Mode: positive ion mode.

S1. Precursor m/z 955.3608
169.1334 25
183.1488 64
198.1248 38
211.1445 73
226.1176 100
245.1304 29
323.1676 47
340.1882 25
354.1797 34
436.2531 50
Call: Formula: undetermined. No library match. It comes off at 307 s.

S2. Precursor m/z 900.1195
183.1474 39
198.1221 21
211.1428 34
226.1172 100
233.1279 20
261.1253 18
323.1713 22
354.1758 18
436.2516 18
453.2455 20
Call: Formula: undetermined. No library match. It comes off at 296 s.

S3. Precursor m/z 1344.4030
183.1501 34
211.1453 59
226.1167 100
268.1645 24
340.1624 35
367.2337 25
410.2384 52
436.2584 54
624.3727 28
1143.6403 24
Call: Formula: undetermined. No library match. It comes off at 297 s.

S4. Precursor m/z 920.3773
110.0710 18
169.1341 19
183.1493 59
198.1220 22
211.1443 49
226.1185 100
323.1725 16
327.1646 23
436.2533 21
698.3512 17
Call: Low-mass fragments fit 169.1341 C9H17N2O+, 110.0710 C5H8N3+. Commonly read as 110.0710 (histidine immonium), though other structures fit. Formula: undetermined. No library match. It comes off at 295 s.

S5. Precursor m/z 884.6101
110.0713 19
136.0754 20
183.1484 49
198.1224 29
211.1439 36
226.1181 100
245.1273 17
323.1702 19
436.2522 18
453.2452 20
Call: Low-mass fragments fit 110.0713 C5H8N3+. Commonly read as 110.0713 (histidine immonium), though other structures fit. Formula: undetermined. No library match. It comes off at 298 s.

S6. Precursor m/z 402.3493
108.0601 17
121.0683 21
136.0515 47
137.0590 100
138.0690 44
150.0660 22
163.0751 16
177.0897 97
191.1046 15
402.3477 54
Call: Formula: undetermined. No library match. It comes off at 602 s.

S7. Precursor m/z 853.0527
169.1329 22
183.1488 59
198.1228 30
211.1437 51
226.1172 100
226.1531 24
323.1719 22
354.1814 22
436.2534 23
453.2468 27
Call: Formula: undetermined. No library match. It comes off at 300 s.

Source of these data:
Species: Homo sapiens
Instrument: maXis
Study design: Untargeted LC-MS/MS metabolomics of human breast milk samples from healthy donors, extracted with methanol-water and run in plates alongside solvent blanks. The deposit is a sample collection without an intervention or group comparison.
Extract: methanol-water (4:1)
Method: positive ESI, C18 RP-UPLC, maXis Impact, 5 uL injection
Clinical group: healthy
Material: breast milk
